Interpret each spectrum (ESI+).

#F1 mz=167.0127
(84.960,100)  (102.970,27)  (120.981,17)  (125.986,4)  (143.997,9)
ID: Reads as inorganic or metal-containing ion. Estimated probability 0.80. Elutes at 7.9 min.

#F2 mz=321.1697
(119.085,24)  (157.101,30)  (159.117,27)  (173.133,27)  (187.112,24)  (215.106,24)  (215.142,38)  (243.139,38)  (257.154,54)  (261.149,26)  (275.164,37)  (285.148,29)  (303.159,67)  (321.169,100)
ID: Mass differences fit H2O to 303.159, 2 H2O to 285.148, CH2O2 to 275.164, CH2O2 + H2O to 257.154. Likely formula C18H24O5 ([M+H]+, ion C18H25O5+). Estimated probability 0.89. Elutes at 8.0 min.

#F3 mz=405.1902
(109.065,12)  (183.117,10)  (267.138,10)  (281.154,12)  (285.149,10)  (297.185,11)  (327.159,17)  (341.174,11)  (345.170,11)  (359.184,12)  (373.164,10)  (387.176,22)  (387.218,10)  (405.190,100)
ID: Mass differences fit CH4O to 373.164, CH2O2 to 359.184, C2H4O2 to 345.170, CH2O2 + H2O to 341.174. Likely formula C22H28O7 ([M+H]+, ion C22H29O7+). Estimated probability 0.83. Elutes at 8.0 min.

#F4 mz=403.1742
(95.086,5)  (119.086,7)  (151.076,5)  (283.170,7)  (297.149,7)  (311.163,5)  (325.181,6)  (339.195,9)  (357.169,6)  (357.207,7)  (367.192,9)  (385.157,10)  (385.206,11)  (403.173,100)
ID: Mass differences fit CH2O2 to 357.169. Tentative composition C22H27O7+. This scan alone may not settle the call. Estimated probability 0.76. Elutes at 8.0 min.

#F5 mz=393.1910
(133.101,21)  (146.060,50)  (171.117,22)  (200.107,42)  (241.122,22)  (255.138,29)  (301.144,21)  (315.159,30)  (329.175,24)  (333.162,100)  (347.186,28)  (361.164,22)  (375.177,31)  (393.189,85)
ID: Mass differences fit CH4O to 361.164, CH2O2 to 347.186, CH2O2 + H2O to 329.175. Main product ions: 361.164 C20H25O6+, 347.186 C20H27O5+, 329.175 C20H25O4+, 315.159 C19H23O4+, 255.138 C17H19O2+, 241.122 C16H17O2+. Tentative composition C21H29O7+. Estimated probability 0.80. Elutes at 8.0 min.
Chance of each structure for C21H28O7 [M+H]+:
0.06 Nothospondin, COC1=C(C)C2CC(=O)OC3CC4C(C)C(O)C(O)C(=O)C4(C)C(C1=O)C32C
0.06 COC1=C(C)C2CC(=O)OC3C(O)C4C(C)CC(O)C(=O)C4(C)C(C1=O)C23C
0.88 not listed

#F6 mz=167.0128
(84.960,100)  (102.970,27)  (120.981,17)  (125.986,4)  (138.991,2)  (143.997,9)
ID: Reads as inorganic or metal-containing ion. Estimated probability 0.80. Elutes at 8.0 min.

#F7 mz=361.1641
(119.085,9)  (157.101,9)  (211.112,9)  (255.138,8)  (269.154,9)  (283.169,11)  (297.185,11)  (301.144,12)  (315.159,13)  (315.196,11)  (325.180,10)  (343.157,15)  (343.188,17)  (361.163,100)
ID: Mass differences fit CH2O2 to 315.159, C2H4O2 to 301.144. Assigned ions: 315.159 C19H23O4+, 301.144 C18H21O4+. Composition C20H25O6+; not identified further. Estimated probability 1.00. Elutes at 8.1 min.

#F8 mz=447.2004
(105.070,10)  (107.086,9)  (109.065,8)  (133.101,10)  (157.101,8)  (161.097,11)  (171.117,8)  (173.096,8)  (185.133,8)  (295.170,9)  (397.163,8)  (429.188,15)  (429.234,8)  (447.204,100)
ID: Composition C24H31O8+; not identified further. This scan alone may not settle the call. Estimated probability 0.94. Elutes at 8.1 min.

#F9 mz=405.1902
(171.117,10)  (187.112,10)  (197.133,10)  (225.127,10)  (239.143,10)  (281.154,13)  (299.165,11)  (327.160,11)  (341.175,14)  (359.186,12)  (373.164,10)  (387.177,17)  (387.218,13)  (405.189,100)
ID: Mass differences fit CH4O to 373.164, CH2O2 to 359.186, CH2O2 + H2O to 341.175, C6H12O6 to 225.127. Likely formula C22H28O7 ([M+H]+, ion C22H29O7+). Likely class: Prenol lipids. Estimated probability 0.83. Elutes at 8.1 min.

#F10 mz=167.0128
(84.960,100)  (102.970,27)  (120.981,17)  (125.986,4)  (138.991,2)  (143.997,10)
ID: Reads as inorganic or metal-containing ion. Estimated probability 0.80. Elutes at 8.1 min.

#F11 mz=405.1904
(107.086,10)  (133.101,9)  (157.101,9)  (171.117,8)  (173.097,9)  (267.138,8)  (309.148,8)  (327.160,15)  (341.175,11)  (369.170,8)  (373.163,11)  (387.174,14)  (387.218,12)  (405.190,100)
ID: Mass differences fit 2 H2O to 369.170, CH2O2 + H2O to 341.175. Assigned ions: 341.175 C21H25O4+, 327.160 C20H23O4+, 309.148 C20H21O3+, 171.117 C13H15+, 133.101 C10H13+, 107.086 C8H11+. Likely formula C22H28O7 ([M+H]+, ion C22H29O7+). Estimated probability 0.71. Elutes at 8.2 min.

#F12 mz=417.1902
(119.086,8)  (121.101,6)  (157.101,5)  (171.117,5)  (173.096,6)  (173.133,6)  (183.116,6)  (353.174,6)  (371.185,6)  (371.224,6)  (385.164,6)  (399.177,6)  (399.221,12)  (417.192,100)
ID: Mass differences fit CH4O to 385.164, CH2O2 to 371.185, CH2O2 + H2O to 353.174. Assigned ions: 173.133 C13H17+, 119.086 C9H11+. Tentative composition C23H29O7+. Estimated probability 0.81. Elutes at 8.2 min.

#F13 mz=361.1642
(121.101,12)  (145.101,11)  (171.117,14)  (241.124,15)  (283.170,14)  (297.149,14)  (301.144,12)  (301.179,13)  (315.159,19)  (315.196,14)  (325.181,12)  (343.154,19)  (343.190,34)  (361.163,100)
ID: Mass differences fit H2O to 343.154, CH2O2 to 315.159, C2H4O2 to 301.144, CH2O2 + H2O to 297.149. Likely formula C20H24O6 ([M+H]+, ion C20H25O6+). Estimated probability 0.73. Elutes at 8.2 min.

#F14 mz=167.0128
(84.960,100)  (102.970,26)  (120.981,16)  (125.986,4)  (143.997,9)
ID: Reads as inorganic or metal-containing ion. Estimated probability 0.80. Elutes at 8.2 min.

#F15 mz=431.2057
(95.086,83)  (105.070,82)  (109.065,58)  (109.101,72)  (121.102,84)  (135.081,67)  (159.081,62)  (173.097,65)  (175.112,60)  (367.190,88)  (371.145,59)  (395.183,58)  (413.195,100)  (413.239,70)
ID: Mass differences fit H2O to 413.195, CH2O2 + H2O to 367.190. Fragments: 367.190 C23H27O4+, 121.102 C9H13+. Tentative composition C24H31O7+. Estimated probability 0.81. Elutes at 8.3 min.

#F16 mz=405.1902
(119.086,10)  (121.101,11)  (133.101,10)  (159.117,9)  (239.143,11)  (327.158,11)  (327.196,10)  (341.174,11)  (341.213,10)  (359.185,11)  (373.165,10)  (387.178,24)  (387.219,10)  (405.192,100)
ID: Mass differences fit CH4O to 373.165, CH2O2 to 359.185, CH2O2 + H2O to 341.174. Likely formula C22H28O7 ([M+H]+, ion C22H29O7+). Estimated probability 0.83. Elutes at 8.3 min.
Chance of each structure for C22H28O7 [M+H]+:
0.30 COC(=O)C1CC(OC)C(=O)C2C1(C)CCC1C(=O)OC(c3ccoc3)CC12C
0.05 COC(=O)C1C2C3(C=CC(OC)C2(C)C(=O)O3)C2CCC3(OC)CC12CC31CO1
0.03 C#COC=C(C)C1CC2(C)C(CCC3(C)C(C(=O)OC)CC(O)C(=O)C32)C(=O)O1
0.62 not listed

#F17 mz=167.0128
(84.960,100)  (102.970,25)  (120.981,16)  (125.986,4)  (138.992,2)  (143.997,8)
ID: Reads as inorganic or metal-containing ion. Estimated probability 0.80. Elutes at 8.3 min.

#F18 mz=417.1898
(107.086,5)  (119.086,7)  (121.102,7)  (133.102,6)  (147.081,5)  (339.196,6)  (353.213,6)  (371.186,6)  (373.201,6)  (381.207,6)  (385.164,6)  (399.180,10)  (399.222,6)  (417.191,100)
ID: Mass differences fit H2O to 399.180, CH4O to 385.164, CO2 to 373.201, CH2O2 to 371.186. Composition C23H29O7+; not identified further. This scan alone may not settle the call. Estimated probability 0.94. Elutes at 8.4 min.

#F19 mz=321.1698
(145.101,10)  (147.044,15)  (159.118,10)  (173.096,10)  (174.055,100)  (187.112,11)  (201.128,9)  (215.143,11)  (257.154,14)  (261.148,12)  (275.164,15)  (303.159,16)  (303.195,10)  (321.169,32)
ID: Mass differences fit H2O to 303.159, CH2O2 to 275.164, C2H4O2 to 261.148, CH2O2 + H2O to 257.154. Likely formula C18H24O5 ([M+H]+, ion C18H25O5+). Elutes at 8.4 min.

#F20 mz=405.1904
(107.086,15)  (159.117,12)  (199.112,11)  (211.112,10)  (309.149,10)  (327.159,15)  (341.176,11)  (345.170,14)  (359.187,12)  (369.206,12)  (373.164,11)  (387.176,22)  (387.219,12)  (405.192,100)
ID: Mass differences fit CH4O to 373.164, C2H4O2 to 345.170. Fragments: 345.170 C20H25O5+, 327.159 C20H23O4+, 159.117 C12H15+, 107.086 C8H11+. Likely formula C22H28O7 ([M+H]+, ion C22H29O7+). Estimated probability 0.71. Elutes at 8.4 min.

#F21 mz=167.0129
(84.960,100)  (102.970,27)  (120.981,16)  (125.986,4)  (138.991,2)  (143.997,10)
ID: Reads as inorganic or metal-containing ion. Estimated probability 0.80. Elutes at 8.4 min.

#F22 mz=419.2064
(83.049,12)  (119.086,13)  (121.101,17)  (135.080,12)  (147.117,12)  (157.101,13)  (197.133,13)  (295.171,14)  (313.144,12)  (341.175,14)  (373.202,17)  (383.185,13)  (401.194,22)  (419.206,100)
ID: Mass differences fit 2 H2O to 383.185, CH2O2 to 373.202. Peaks explained: 373.202 C22H29O5+, 341.175 C21H25O4+, 197.133 C15H17+, 121.101 C9H13+. Composition C23H31O7+; not identified further. Estimated probability 0.99. Elutes at 8.5 min.

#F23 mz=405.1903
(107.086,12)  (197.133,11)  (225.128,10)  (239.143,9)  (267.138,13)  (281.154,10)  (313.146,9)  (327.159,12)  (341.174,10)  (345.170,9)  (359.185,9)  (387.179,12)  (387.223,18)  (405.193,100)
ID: Mass differences fit H2O to 387.179, CH2O2 to 359.185, CH2O2 + H2O to 341.174, C6H12O6 to 225.128. Likely formula C22H28O7 ([M+H]+, ion C22H29O7+). Estimated probability 0.71. Elutes at 8.5 min.

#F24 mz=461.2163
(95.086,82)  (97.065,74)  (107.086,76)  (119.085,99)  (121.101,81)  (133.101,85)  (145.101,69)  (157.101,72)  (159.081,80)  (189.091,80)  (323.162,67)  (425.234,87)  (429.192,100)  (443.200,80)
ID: Fragment formulas: 429.192 C24H29O7+, 119.085 C9H11+. Tentative composition C25H33O8+. Estimated probability 0.68. Elutes at 8.5 min.

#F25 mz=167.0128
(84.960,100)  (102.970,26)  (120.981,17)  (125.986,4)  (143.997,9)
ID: Reads as inorganic or metal-containing ion. Estimated probability 0.80. Elutes at 8.5 min.

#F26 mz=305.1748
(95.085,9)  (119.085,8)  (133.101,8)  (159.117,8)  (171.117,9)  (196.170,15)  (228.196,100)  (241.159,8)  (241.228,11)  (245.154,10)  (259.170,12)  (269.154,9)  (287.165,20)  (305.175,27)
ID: Mass differences fit H2O to 287.165, CH2O2 to 259.170. Fragments: 287.165 C18H23O3+, 259.170 C17H23O2+, 245.154 C16H21O2+. Composition C18H25O4+; not identified further. Much of the strong signal is not assigned to this ion. Elutes at 8.6 min.

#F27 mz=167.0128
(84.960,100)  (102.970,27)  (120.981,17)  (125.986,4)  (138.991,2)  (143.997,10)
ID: Reads as inorganic or metal-containing ion. Estimated probability 0.80. Elutes at 8.6 min.

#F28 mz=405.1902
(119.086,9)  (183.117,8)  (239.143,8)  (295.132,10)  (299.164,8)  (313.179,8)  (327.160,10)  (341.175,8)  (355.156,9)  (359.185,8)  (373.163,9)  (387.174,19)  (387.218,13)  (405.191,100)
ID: Mass differences fit CH4O to 373.163, CH2O2 to 359.185, CH2O2 + H2O to 341.175. Tentative composition C22H29O7+. Estimated probability 0.81. Elutes at 8.7 min.
Chance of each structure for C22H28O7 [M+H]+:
0.13 COC(=O)C1CC(OC)C(=O)C2C1(C)CCC1C(=O)OC(c3ccoc3)CC12C
0.04 COC1=CC(C)C2CC3OC(=O)C(O)C4C(C)=C(OC)C(=O)C(C2(C)C1=O)C34C
0.83 not listed

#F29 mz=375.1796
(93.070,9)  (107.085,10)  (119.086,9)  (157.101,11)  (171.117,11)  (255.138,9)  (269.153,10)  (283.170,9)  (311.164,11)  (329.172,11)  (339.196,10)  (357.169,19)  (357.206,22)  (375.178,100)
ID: Mass differences fit H2O to 357.169, CH2O2 + H2O to 311.164. Tentative composition C21H27O6+. Estimated probability 0.79. Elutes at 8.8 min.

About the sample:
Source given for the study: environmental samples
Instrument: Q Exactive
Material: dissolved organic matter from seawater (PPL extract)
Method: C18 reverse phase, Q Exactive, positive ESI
Extract: solid phase extraction (PPL), methanol
Title: Lab ETNP 2017 and 2018
